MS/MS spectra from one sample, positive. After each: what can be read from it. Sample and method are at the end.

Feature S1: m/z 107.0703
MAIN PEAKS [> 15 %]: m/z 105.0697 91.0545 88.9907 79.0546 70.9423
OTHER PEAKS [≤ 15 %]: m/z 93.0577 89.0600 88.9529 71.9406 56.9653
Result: Ion formula C4H11O3+; adduct and structure open. This scan alone may not settle the call. Much of the strong signal is not assigned to this ion. Observed at 1.5 min.

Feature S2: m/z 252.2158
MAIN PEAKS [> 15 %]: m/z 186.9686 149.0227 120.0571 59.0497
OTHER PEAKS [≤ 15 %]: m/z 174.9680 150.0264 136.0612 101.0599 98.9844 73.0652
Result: Best ion formula, uncertain: C12H30NO4+. This spectrum alone may not be enough to confirm it. Much of the strong signal is not assigned to this ion. Observed at 1.5 min.

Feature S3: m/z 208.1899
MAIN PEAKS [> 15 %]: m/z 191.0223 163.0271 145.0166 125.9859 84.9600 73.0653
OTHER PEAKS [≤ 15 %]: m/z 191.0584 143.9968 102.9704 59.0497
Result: Best ion formula, uncertain: C10H26NO3+. This scan alone may not settle the call. Much of the strong signal is not assigned to this ion. Observed at 1.3 min.

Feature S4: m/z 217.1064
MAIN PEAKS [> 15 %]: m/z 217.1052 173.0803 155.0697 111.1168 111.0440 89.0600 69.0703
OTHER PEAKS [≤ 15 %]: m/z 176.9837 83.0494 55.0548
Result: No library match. Tentative formulas, best first: C10H17O5+ (score 0.83, explains 85%). Top candidate: [M+H]+ of C10H16O5. Under C10H17O5+: assigned ions: 173.0803 C8H13O4+, 155.0697 C8H11O3+, 111.1168 C8H15+, 111.0440 C6H7O2+, 89.0600 C4H9O2+, 83.0494 C5H7O+, 69.0703 C5H9+, 55.0548 C4H7+. Observed at 1.4 min.

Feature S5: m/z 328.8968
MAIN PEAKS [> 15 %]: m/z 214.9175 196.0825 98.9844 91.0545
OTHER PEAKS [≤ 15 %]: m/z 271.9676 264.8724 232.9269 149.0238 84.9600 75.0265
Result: Reads as inorganic or metal-containing ion. Observed at 1.3 min.

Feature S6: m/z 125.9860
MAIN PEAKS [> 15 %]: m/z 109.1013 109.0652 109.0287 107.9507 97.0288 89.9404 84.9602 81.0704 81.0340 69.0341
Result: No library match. No formula scored well. Observed at 1.6 min.

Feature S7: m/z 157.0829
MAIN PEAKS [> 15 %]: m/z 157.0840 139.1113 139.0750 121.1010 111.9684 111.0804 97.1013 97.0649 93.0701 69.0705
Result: Best ion formula, uncertain: C6H14NaO3+. This scan alone may not settle the call. Much of the strong signal is not assigned to this ion. Observed at 1.5 min.

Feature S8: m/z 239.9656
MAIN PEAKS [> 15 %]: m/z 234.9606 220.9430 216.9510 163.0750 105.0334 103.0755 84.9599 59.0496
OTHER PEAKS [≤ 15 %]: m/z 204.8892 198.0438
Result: Reads as inorganic or metal-containing ion. This scan alone may not settle the call. Observed at 1.2 min.

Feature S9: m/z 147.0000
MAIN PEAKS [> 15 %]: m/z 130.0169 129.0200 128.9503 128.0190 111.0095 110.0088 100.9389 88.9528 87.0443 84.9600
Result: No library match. No formula scored well. Observed at 1.3 min.

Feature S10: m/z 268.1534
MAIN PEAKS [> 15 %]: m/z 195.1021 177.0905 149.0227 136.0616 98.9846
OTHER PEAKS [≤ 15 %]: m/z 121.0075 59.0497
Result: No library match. No formula scored well. Precursor loses C3H9NO2 to 177.0905. Small ions: 59.0497 C3H7O+. Observed at 1.5 min.

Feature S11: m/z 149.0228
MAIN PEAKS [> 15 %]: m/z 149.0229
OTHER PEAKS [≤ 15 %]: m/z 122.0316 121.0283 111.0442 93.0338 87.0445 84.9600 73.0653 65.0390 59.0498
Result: Ion formula C8H5O3+; adduct and structure open. Possibly formed in the source. Observed at 1.6 min.

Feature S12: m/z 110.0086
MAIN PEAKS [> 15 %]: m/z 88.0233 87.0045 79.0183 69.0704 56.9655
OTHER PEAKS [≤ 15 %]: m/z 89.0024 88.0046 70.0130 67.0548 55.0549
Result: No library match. No formula scored well. Observed at 1.4 min.

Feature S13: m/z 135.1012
MAIN PEAKS [> 15 %]: m/z 117.9458 99.9354 89.0600 [C4H9O2+] 73.0653 [C4H9O+ from *CCOCC]
OTHER PEAKS [≤ 15 %]: m/z 107.0496 98.9756 95.0491 70.9424 56.9654 55.9461
Result: [M+H]+ of C6H14O3, probably 2-(2-Ethoxyethoxy)ethanol, CCOCCOCCO. Likely class: Organooxygen compounds. Observed at 1.2 min.
Possible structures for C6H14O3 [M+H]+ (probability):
2-(2-Ethoxyethoxy)ethanol, CCOCCOCCO, p=79%
not listed, p=21%

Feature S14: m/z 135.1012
MAIN PEAKS [> 15 %]: m/z 89.0600 [C4H9O2+] 73.0653 [C4H9O+ from *CCOCC]
OTHER PEAKS [≤ 15 %]: m/z 107.0492 95.0492
Result: [M+H]+ of C6H14O3, probably 2-(2-Ethoxyethoxy)ethanol, CCOCCOCCO. Observed at 1.4 min.
Possible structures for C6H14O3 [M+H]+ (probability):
2-(2-Ethoxyethoxy)ethanol, CCOCCOCCO, p=79%
not listed, p=21%

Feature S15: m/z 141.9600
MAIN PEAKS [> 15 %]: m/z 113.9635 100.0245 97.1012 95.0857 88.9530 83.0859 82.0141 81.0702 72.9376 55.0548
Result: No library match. No formula scored well. Observed at 1.3 min.

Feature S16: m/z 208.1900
MAIN PEAKS [> 15 %]: m/z 146.9958 85.0289 84.9600 73.0653 [C4H9O+] 59.0497 [C3H7O+]
OTHER PEAKS [≤ 15 %]: m/z 186.9684 174.9687 101.0600 [C5H9O2+] 97.0288 74.0685
Result: Ion C10H26NO3+, likely [M+NH4]+ of C10H22O3; structure open. Observed at 1.6 min.

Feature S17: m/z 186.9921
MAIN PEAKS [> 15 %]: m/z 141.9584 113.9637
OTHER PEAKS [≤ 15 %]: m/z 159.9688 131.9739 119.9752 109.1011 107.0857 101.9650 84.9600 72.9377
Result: Reads as inorganic or metal-containing ion. Observed at 1.6 min.

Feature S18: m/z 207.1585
MAIN PEAKS [> 15 %]: m/z 84.9602 73.0653 [C4H9O+] 59.0498 [C3H7O+]
OTHER PEAKS [≤ 15 %]: m/z 179.0006 160.9895 116.9635 90.9482
Result: Ion C10H23O4+, likely [M+H]+ of C10H22O4; structure open. Likely class: Organooxygen compounds. This scan alone may not settle the call. Observed at 1.4 min.
Possible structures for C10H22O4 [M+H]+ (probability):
COCC(C)OCC(C)OCC(C)O, p=31%
2-[2-(2-methoxypropoxy)propoxy]propan-1-ol, COC(C)COC(C)COC(C)CO, p=4%
1-[2-(2-methoxypropoxy)propoxy]propan-2-ol, COC(C)COC(C)COCC(C)O, p=3%
not listed, p=62%

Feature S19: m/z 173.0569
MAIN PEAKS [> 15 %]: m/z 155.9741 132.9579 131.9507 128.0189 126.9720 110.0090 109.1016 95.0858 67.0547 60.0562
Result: Ion formula C6H14KO3+; adduct and structure open. This ion alone may not settle the call. Much of the strong signal is not assigned to this ion. Observed at 1.4 min.

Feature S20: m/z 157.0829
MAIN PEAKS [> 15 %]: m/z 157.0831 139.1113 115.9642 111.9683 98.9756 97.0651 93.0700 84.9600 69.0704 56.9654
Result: Best ion formula, uncertain: C6H14NaO3+. Much of the strong signal is not assigned to this ion. Observed at 1.3 min.

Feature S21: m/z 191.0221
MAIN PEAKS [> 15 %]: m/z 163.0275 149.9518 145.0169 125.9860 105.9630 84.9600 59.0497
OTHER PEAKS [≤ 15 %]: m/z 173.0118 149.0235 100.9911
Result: Reads as calcium adduct ion (CaC5H11O5+). Observed at 1.2 min.

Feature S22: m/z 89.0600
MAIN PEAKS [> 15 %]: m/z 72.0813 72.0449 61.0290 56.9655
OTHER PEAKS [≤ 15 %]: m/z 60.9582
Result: Ion formula C4H9O2+; adduct and structure open. This scan alone may not settle the call. Much of the strong signal is not assigned to this ion. Observed at 1.3 min.

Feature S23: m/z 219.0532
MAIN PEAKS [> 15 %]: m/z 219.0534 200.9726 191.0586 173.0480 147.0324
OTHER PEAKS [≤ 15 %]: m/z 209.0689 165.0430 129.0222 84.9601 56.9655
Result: Reads as calcium adduct ion (CaC8H14NO2Na+). Observed at 1.2 min.

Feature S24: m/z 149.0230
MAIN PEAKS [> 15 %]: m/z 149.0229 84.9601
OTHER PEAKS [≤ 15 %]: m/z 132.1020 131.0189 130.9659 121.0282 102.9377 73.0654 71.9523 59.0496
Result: Ion formula C8H5O3+; adduct and structure open. Observed at 1.3 min.

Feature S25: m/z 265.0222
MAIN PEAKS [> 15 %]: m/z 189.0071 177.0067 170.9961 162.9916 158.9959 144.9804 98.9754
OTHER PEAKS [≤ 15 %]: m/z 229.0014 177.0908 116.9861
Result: Reads as calcium adduct ion (CaC7H13O8+). Observed at 1.6 min.

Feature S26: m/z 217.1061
MAIN PEAKS [> 15 %]: m/z 217.1054 [C10H17O5+ (precursor)] 173.0806 [C8H13O4+] 155.0699 [C8H11O3+] 111.1169 [C8H15+] 111.0440 [C6H7O2+] 89.0600 [C4H9O2+] 69.0704 [C5H9+]
OTHER PEAKS [≤ 15 %]: m/z 83.0858 [C6H11+] 83.0496 [C5H7O+] 55.0548 [C4H7+]
Result: Ion C10H17O5+, likely [M+H]+ of C10H16O5; structure open. Observed at 1.6 min.
Possible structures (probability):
Lactone G (AA-DEG), O=C1CCCCC(=O)OCCOCCO1 as [M+H]+, p=30%
bis(2-hydroxyethyl) hexanedioate, O=C(CCCCC(=O)OCCO)OCCO as [M+H-H2O]+, p=10%
6-[2-(2-hydroxyethoxy)ethoxy]-6-oxohexanoic acid, O=C(O)CCCCC(=O)OCCOCCO as [M+H-H2O]+, p=3%
not listed, p=57%

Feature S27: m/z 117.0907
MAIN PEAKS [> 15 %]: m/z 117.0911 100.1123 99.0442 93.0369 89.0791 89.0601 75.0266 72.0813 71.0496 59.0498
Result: Ion formula C6H13O2+; adduct and structure open. Much of the strong signal is not assigned to this ion. Observed at 1.6 min.

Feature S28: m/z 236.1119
MAIN PEAKS [> 15 %]: m/z 191.0591 159.0645 [C7H11O4+]
OTHER PEAKS [≤ 15 %]: m/z 207.0322 201.0286 179.1066 113.9636 101.0601 [C5H9O2+] 89.0600 [C4H9O2+] 84.9602 57.0342 [C3H5O+]
Result: [M+NH4]+ of C9H14O6; best candidate, uncertain: triacetin, CC(=O)OCC(COC(C)=O)OC(C)=O. Observed at 1.5 min.
Possible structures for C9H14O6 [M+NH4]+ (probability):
triacetin, CC(=O)OCC(COC(C)=O)OC(C)=O, p=56%
1,1-diacetyloxypropan-2-yl acetate, CC(=O)OC(C)C(OC(C)=O)OC(C)=O, p=7%
not listed, p=37%

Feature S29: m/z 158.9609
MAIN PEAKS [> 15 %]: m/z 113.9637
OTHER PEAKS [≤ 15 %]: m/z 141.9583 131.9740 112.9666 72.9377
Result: Reads as inorganic or metal-containing ion. Observed at 1.5 min.

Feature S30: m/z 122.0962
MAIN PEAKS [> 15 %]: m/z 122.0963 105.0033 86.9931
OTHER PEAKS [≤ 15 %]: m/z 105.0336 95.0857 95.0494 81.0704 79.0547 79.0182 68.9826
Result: Ion formula C8H12N+; adduct and structure open. This scan alone may not settle the call. Observed at 1.5 min.

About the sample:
Organisms in the study include: Bacteria, Fungi
MS platform: Q Exactive Plus
Setting: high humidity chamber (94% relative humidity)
Material: building material coupon swab
Project: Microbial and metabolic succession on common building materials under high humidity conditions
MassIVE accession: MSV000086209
